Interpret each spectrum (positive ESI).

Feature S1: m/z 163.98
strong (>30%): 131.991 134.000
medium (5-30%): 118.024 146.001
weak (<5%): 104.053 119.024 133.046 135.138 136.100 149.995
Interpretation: Reads as inorganic or metal-containing ion. This scan alone may not settle the call. RT 1.5 min.

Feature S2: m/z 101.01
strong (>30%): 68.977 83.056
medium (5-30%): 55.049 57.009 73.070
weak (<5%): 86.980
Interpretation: Reads as inorganic or metal-containing ion. This scan alone may not settle the call. RT 1.5 min.

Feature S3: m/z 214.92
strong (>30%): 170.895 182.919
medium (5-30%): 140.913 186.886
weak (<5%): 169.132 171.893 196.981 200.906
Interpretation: Reads as inorganic or metal-containing ion. RT 1.6 min.

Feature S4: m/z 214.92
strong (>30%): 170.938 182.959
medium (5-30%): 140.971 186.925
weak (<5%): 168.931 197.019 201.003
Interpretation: Reads as inorganic or metal-containing ion. RT 1.6 min.

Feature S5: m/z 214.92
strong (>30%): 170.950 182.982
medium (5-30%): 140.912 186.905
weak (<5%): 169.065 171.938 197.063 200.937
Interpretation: Reads as inorganic or metal-containing ion. This scan alone may not settle the call. RT 1.6 min.

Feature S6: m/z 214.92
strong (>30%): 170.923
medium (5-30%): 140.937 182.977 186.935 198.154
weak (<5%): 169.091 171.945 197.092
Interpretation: Reads as inorganic or metal-containing ion. This scan alone may not settle the call. RT 1.7 min.

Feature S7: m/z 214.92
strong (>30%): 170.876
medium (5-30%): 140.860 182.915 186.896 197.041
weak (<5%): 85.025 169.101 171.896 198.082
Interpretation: Reads as inorganic or metal-containing ion. RT 1.7 min.

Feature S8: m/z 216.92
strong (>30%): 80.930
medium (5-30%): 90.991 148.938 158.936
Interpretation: Reads as inorganic or metal-containing ion. RT 1.8 min.

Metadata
Organism: Homo sapiens
Instrument: LTQ Orbitrap Velos (Thermo Scientific)
Preparation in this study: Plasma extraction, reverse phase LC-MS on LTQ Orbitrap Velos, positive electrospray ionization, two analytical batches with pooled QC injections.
Material: maternal plasma
Title: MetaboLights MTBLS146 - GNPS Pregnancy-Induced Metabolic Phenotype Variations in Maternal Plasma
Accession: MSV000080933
